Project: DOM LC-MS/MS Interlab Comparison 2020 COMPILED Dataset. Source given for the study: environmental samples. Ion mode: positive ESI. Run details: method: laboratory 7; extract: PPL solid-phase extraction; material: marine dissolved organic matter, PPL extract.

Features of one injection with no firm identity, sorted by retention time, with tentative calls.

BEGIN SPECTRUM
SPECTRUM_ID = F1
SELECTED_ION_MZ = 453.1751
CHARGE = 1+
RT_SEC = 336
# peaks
127.0392|25 (C6H7O3+)
269.1179|19 (C17H17O3+)
311.1278|21
329.1389|21 (C19H21O5+)
357.1335|23 (C20H21O6+ loss of C2H8O4)
375.1465|23
403.1418|20
421.1597|19
435.1667|31 (C22H27O9+ loss of H2O)
453.1772|100 (C22H29O10+ precursor)
END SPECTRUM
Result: Tentative composition C22H29O10+.

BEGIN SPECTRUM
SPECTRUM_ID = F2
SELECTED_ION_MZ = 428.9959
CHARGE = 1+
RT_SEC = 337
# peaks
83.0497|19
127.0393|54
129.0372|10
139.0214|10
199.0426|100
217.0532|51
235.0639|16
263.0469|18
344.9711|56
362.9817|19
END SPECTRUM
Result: Fragments with one fitting formula: 127.0393 C6H7O3+, 83.0497 C5H7O+. No confident formula. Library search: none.

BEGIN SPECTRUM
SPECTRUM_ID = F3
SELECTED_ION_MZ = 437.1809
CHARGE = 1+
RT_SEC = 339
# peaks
227.1076|83 (C15H15O2+)
285.1127|82 (C17H17O4+)
313.1068|78
313.1378|80
331.1186|87 (C18H19O6+)
359.1140|98 (C19H19O7+ loss of C3H10O2)
359.1522|87
401.1671|81
405.1667|96
419.1761|100
END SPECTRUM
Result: Tentative composition C22H29O9+.
Possible structures for C22H28O9 [M+H]+ (probability): holocanthone, CC(=O)OC1C(=O)OC2CC3C(C)=CC(=O)C(O)C3(C)C3C4(O)OCC23C1C(C)C4O: 37% | COC(=O)C(CC(=O)O)C1(C)CCC2C(=O)OC(c3ccoc3)CC2(C)C1C(=O)OC: 8% | COC(=O)CC(C(=O)OC)C1(C)CCC2C(=O)OC(c3ccoc3)CC2C1C(=O)OC: 4% | not listed: 51%

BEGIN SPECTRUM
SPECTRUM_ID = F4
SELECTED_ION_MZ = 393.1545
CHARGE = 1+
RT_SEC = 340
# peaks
227.1065|15 (C15H15O2+)
287.1283|17 (C17H19O4+)
301.1079|15 (C17H17O5+ loss of C3H8O3)
315.1233|21 (C18H19O5+ loss of C2H6O3)
329.1389|15 (C19H21O5+ loss of CH2O2 + H2O)
333.1345|17 (C18H21O6+ loss of C2H4O2)
347.1495|18 (C19H23O6+ loss of CH2O2)
361.1306|19
375.1439|23
393.1540|100 (C20H25O8+ precursor)
END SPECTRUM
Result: Ion C20H25O8+, likely [M+H]+ of C20H24O8; structure open.
Possible structures for C20H24O8 [M+H]+ (probability): CC1=CC(=O)C(O)C2(C)C1CC1OC(=O)C(C)C(CC(=O)O)C13COC(=O)C23: 7% | COC(=O)C(C)C1OC(=O)C=C2C1C(O)C1OC(=O)C3(C)CC4OC4C2(C)C13 (in silico): 5% | COC1C2OC(=O)C3C2C(C)(C)OC32C3OC3C3(CC(C(C)=O)C(=O)O3)C12C (in silico): 3% | not listed: 85%

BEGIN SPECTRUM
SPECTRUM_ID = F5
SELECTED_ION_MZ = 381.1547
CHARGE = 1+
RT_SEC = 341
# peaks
215.1073|25 (C14H15O2+)
243.1013|32
257.1172|33 (C16H17O3+)
275.1271|22
285.1125|23 (C17H17O4+ loss of C2H8O4)
303.1235|32 (C17H19O5+ loss of C2H6O3)
317.1386|25 (C18H21O5+ loss of CH2O2 + H2O)
349.1319|23
363.1425|36
381.1543|100 (C19H25O8+ precursor)
END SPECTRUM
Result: Ion C19H25O8+, likely [M+H]+ of C19H24O8; structure open.

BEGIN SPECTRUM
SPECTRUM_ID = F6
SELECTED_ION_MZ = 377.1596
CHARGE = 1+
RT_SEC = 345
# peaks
257.1172|12 (C16H17O3+)
271.0970|12 (C16H15O4+)
271.1328|17
299.1283|18 (C18H19O4+ loss of C2H6O3)
313.1436|18 (C19H21O4+ loss of CH2O2 + H2O)
317.1419|14
331.1545|24 (C19H23O5+ loss of CH2O2)
345.1367|13
359.1496|27 (C20H23O6+ loss of H2O)
377.1616|100 (C20H25O7+ precursor)
END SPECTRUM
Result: Ion C20H25O7+, likely [M+H]+ of C20H24O7; structure open.

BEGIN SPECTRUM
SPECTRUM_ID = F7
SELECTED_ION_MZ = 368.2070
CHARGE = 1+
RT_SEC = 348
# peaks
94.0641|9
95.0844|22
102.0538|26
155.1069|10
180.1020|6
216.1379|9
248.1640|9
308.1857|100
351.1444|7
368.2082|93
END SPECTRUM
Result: Ion formula C19H30NO6+; adduct and structure open.

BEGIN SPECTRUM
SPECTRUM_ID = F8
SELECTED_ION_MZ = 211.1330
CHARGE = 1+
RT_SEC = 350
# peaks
81.0705|26 (C6H9+)
107.0859|31 (C8H11+)
111.0808|27 (C7H11O+)
133.1013|29 (C10H13+ loss of C2H6O3)
147.1169|38 (C11H15+ loss of CH2O2 + H2O)
151.0755|35 (C9H11O2+ loss of C3H8O)
151.1118|31 (C10H15O+ loss of C2H4O2)
165.1275|34 (C11H17O+ loss of CH2O2)
183.1380|53 (C11H19O2+ loss of CO)
211.1329|100 (C12H19O3+ precursor)
END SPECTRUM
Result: Ion C12H19O3+, likely [M+H]+ of C12H18O3; structure open.

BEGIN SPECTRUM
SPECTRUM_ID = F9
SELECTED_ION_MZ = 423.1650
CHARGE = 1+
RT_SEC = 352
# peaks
271.1311|12
285.1123|19 (C17H17O4+)
299.1279|13 (C18H19O4+)
317.1382|12
327.1227|19
345.1340|19 (C19H21O6+ loss of C2H6O3)
373.1280|13
391.1416|19
405.1538|22
423.1684|100 (C21H27O9+ precursor)
END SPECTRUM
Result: Ion C21H27O9+, likely [M+H]+ of C21H26O9; structure open.

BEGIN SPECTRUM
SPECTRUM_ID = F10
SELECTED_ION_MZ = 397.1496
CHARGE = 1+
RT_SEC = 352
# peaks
231.1017|24 (C14H15O3+)
245.1165|20
259.0971|25 (C15H15O4+)
273.1127|20 (C16H17O4+)
291.1228|19 (C16H19O5+)
301.1075|20 (C17H17O5+ loss of C2H8O4)
305.1037|20 (C16H17O6+ loss of C3H8O3)
319.1189|25 (C17H19O6+ loss of C2H6O3)
379.2590|99
397.1452|100
END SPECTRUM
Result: Ion C19H25O9+, likely [M+H]+ of C19H24O9; structure open.

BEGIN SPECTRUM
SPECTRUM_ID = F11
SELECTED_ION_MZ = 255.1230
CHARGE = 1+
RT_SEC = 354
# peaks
121.0651|23 (C8H9O+)
135.0807|29 (C9H11O+)
149.0599|100 (C9H9O2+)
163.0755|36 (C10H11O2+ loss of C3H8O3)
177.0910|19 (C11H13O2+ loss of C2H6O3)
181.0862|45 (C10H13O3+ loss of C3H6O2)
191.0701|23 (C11H11O3+ loss of C2H8O2)
195.1016|29 (C11H15O3+ loss of C2H4O2)
223.0963|100 (C12H15O4+ loss of CH4O)
255.1204|33
END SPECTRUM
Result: Ion C13H19O5+, likely [M+H]+ of C13H18O5; structure open.

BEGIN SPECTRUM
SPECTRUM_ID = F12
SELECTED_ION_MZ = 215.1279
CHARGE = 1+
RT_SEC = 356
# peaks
91.0547|19 (C7H7+)
105.0702|10 (C8H9+)
107.0859|15 (C8H11+)
109.1015|26 (C8H13+)
133.1013|100 (C10H13+ loss of CH6O4)
151.1119|62 (C10H15O+ loss of CH2O2 + H2O)
161.0962|21 (C11H13O+ loss of 3 H2O)
179.1068|10 (C11H15O2+ loss of 2 H2O)
187.1117|10
215.1278|88 (C11H19O4+ precursor)
END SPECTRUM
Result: Tentatively the lipid FA 11:2;O2 (C11H18O4, [M+H]+).

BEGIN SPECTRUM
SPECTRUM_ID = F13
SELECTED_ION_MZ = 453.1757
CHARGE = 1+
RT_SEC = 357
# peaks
83.0497|12 (C5H7O+)
95.0496|12 (C6H7O+)
297.1117|12
301.1075|12 (C17H17O5+)
329.1389|14 (C19H21O5+)
357.1331|16
375.1467|16
421.1528|16
435.1693|18
453.1748|100 (C22H29O10+ precursor)
END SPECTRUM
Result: Tentative composition C22H29O10+.

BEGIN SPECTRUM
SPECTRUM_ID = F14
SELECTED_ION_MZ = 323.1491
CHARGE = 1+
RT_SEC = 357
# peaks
203.1066|34 (C13H15O2+)
217.0865|27 (C13H13O3+)
217.1221|36 (C14H17O2+)
231.1008|30
245.1171|42 (C15H17O3+ loss of C2H6O3)
259.1327|30
263.1260|30
277.1434|29 (C16H21O4+ loss of CH2O2)
305.1382|39
323.1484|100 (C17H23O6+ precursor)
END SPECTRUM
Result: Ion C17H23O6+, likely [M+H]+ of C17H22O6; structure open.

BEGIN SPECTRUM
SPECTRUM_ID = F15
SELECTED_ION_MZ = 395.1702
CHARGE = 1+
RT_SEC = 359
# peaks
164.0707|95
196.0970|75
257.1168|30
271.1328|32
299.1279|33 (C18H19O4+ loss of C2H8O4)
317.1384|40
359.1483|26
363.1524|32
377.1608|44 (C20H25O7+ loss of H2O)
395.1706|100 (C20H27O8+ precursor)
END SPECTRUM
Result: Ion C20H27O8+, likely [M+H]+ of C20H26O8; structure open.

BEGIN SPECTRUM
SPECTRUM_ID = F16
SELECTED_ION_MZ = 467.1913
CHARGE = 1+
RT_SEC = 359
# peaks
83.0497|81 (C5H7O+)
109.0654|97 (C7H9O+)
201.0925|81 (C13H13O2+)
215.1069|80 (C14H15O2+)
297.1118|73
311.1283|100
329.1384|89
389.1621|81
435.1651|77
449.1892|98
END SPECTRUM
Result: Tentative composition C23H31O10+.

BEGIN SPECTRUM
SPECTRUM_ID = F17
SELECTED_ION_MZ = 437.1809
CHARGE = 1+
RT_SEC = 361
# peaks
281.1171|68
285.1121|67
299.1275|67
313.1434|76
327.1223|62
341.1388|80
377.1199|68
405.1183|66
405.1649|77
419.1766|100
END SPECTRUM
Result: Ion C22H29O9+, likely [M+H]+ of C22H28O9; structure open.

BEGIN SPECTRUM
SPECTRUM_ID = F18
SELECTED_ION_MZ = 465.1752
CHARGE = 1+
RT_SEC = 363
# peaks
127.0394|11 (C6H7O3+)
281.1175|9 (C18H17O3+)
309.1120|8
327.1232|8 (C19H19O5+)
341.1385|11
387.1420|9
405.1573|9
433.1542|12
447.1662|12 (C23H27O9+ loss of H2O)
465.1752|100 (C23H29O10+ precursor)
END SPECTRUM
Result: Tentative composition C23H29O10+.

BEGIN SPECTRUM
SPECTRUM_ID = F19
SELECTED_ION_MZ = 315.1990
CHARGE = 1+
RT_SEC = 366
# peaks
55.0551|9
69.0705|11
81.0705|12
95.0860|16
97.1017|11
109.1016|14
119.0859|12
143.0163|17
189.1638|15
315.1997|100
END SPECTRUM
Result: Fragments with one fitting formula: 109.1016 C8H13+, 97.1017 C7H13+, 95.0860 C7H11+, 81.0705 C6H9+, 69.0705 C5H9+. No confident formula. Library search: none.

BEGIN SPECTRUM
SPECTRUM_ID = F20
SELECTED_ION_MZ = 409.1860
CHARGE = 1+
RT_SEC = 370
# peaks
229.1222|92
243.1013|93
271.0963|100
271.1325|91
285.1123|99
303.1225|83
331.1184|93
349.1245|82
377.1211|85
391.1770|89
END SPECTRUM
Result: Ion C21H29O8+, likely [M+H]+ of C21H28O8; structure open.

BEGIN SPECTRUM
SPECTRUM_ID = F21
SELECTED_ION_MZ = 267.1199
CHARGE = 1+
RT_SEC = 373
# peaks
119.0857|7 (C9H11+)
149.0965|7 (C10H13O+)
161.0962|10 (C11H13O+)
179.1066|7 (C11H15O2+ loss of CH5NaO3)
183.1021|9 (C10H15O3+ loss of C2H5NaO2)
189.0913|11 (C12H13O2+ loss of H7NaO3)
193.0864|7 (C11H13O3+ loss of CH7NaO2)
207.1010|15
221.1148|8 (C11H18NaO3+ loss of CH2O2)
267.1201|100 (C12H20NaO5+ precursor)
END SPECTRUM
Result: Tentative composition C12H20NaO5+. Another ion of the same compound would help confirm this.

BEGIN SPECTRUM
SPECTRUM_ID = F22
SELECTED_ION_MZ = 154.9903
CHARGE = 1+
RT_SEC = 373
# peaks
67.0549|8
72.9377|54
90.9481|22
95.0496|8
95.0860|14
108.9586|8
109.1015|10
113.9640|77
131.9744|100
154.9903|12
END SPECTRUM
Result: Reads as inorganic or metal-containing ion.

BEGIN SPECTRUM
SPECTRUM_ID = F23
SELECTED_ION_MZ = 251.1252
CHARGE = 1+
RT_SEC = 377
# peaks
145.1014|10 (C11H13+)
149.0600|9 (C9H9O2+)
163.0756|12 (C10H11O2+ loss of C2H9NaO2)
173.0962|12 (C12H13O+ loss of H7NaO3)
177.0912|11 (C11H13O2+ loss of CH7NaO2)
191.0704|15
191.1067|23 (C12H15O2+ loss of H5NaO2)
205.1225|18
233.1164|18 (C12H18NaO3+ loss of H2O)
251.1259|100 (C12H20NaO4+ precursor)
END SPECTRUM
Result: Ion C12H20NaO4+, likely [M+Na]+ of C12H20O4; structure open.

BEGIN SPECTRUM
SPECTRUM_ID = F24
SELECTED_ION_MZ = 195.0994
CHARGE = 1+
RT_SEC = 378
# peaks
93.0704|23 (C7H9+)
107.0859|37 (C8H11+ loss of CH5NaO3)
121.0651|21 (C8H9O+ loss of CH7NaO2)
121.1014|37 (C9H13+ loss of H3NaO3)
135.0807|73 (C9H11O+ loss of H5NaO2)
135.1170|23
149.0963|24
163.0756|17
177.0912|16
195.1003|100 (C9H16NaO3+ precursor)
END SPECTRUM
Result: Tentative composition C9H16NaO3+. Another ion of the same compound would help confirm this.

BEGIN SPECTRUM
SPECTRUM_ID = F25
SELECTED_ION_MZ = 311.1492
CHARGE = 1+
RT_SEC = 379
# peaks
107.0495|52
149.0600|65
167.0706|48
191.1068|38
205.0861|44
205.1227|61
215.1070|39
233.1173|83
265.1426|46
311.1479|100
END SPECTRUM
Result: Fragments with one fitting formula: 107.0495 C7H7O+. No confident formula. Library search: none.

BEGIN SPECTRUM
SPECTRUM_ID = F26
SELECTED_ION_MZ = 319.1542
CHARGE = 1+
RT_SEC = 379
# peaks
199.1121|27 (C14H15O+)
213.0912|29 (C14H13O2+)
213.1269|24
241.1223|23 (C16H17O2+ loss of C2H6O3)
245.1163|23
259.0969|24 (C15H15O4+ loss of C3H8O)
259.1330|32 (C16H19O3+ loss of C2H4O2)
273.1483|39
301.1432|36
319.1539|100 (C18H23O5+ precursor)
END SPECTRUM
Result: Ion formula C18H23O5+; adduct and structure open.

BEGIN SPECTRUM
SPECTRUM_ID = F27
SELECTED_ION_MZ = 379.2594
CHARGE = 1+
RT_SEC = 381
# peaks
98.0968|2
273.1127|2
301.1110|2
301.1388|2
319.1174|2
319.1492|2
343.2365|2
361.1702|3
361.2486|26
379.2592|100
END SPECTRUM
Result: Tentative composition C21H35N2O4+. A better scan would help confirm this.

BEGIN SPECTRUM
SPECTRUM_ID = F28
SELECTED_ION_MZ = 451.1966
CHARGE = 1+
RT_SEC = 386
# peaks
107.0859|83 (C8H11+)
285.1117|74
299.1277|76
313.1089|84
313.1437|72 (C19H21O4+)
327.1592|76 (C20H23O4+)
355.1560|100 (C21H23O5+ loss of C2H8O4)
419.1273|84
433.1455|78
433.1970|82
END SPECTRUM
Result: Tentative composition C23H31O9+.

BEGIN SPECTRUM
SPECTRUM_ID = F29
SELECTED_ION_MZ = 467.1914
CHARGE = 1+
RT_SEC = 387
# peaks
81.0341|100 (C5H5O+)
91.0217|15
139.0310|30
140.0389|26
141.0548|69 (C7H9O3+)
153.0548|14 (C8H9O3+)
183.0651|14 (C9H11O4+)
218.9572|87
449.0186|16
467.1943|23 (C23H31O10+ precursor)
END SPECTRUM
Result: Ion C23H31O10+, likely [M+H]+ of C23H30O10; structure open. A better scan would help confirm this.

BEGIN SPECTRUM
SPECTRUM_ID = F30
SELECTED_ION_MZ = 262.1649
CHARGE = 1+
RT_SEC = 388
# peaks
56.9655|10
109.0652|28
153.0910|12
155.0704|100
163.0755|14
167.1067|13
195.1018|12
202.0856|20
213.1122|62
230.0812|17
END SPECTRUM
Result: Ion C12H24NO5+, likely [M+NH4]+ of C12H20O5; structure open.
